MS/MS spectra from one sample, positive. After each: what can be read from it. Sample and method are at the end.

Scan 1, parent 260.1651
LARGE: 146.0629, 147.0689, 175.0633, 188.0723 [C11H10NO2+ (C5H12 lost)], 260.1640 [C16H22NO2+ precursor]
MEDIUM: 91.0542 [C7H7+ (C9H15NO2 lost)], 104.0530, 130.0659 [C9H8N+ (C7H14O2 lost)], 133.0542, 174.8775, 176.0670, 176.1020, 177.0711, 184.1033
-> Likely formula C16H21NO2 ([M+H]+, ion C16H22NO2+). This scan alone may not settle the call. Retention 420 s.
Ranked candidates for C16H21NO2 [M+H]+: 0.45 2-heptyl-3-hydroxy-4(1H)-Quinolone, CCCCCCCc1nc2ccccc2c(O)c1O | 0.05 6-hexyl-4-hydroxy-3-methyl-1H-quinolin-2-one, CCCCCCc1ccc2[nH]c(=O)c(C)c(O)c2c1 | 0.03 4-heptyl-3-hydroxy-1H-quinolin-2-one, CCCCCCCc1c(O)c(=O)[nH]c2ccccc12 | 0.47 none of these

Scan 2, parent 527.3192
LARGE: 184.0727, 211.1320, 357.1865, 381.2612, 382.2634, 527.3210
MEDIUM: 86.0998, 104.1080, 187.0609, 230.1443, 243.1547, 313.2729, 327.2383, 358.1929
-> Losses from the precursor: C6H10O4 to 381.2612. By mass alone: 104.1080 C5H14NO+. Often a marker: 104.1080 (choline); isomers are possible. Retention 444 s.

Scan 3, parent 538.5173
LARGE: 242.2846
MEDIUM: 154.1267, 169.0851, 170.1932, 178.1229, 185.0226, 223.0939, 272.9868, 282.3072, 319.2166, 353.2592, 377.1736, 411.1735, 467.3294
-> Ion formula probably C34H68NO3+. This scan alone may not settle the call. Retention 446 s.

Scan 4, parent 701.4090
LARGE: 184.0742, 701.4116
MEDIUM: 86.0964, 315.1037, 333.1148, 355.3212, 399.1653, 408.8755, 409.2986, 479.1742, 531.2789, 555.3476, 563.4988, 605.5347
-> Losses from the precursor: C6H10O4 to 555.3476. By mass alone: 86.0964 C5H12N+. Retention 453 s.

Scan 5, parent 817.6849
LARGE: 184.0756 [C12H10NO+]
MEDIUM: 124.9957, 185.0797, 186.0707, 216.2444, 278.1447, 343.2292, 374.9151, 465.1880, 535.2522, 574.5756, 633.6019, 742.0762, 756.5447
-> Ion formula probably C46H94N2O7P+. This scan alone may not settle the call. Retention 470 s.

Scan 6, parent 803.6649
LARGE: 184.0743
MEDIUM: 163.0756 [C10H11O2+], 186.0815, 213.0874, 219.9462, 256.9749, 266.2535, 327.0798, 366.9291, 660.6133, 662.6066 [C42H80NO4+ (C3H12NO3P lost)], 663.6260, 688.6318, 693.0049
-> Ion formula probably C45H92N2O7P+. Retention 470 s.

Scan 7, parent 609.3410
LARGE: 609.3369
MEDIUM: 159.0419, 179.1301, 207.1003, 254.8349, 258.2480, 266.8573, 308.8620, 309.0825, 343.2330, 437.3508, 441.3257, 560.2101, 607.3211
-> Ion formula probably C34H50NaO8+. Another ion of the same compound would help confirm this. Retention 471 s.

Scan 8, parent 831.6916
LARGE: 184.0746
MEDIUM: 87.0430 [C4H7O2+], 95.0840, 111.1161 [C8H15+], 145.0904, 185.0756, 186.0793, 384.3500, 467.3601 [C23H52N2O5P+], 501.1514, 676.9038, 689.6437, 792.8823, 814.5956
-> Ion formula probably C47H96N2O7P+. This scan alone may not settle the call. Retention 471 s.

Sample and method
Source given for the study: Homo sapiens
MS platform: maXis
Preparation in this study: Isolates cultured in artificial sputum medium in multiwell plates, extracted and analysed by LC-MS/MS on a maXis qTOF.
Medium: artificial sputum medium
Material: culture
Data set: CF Strains ASM Media
Repository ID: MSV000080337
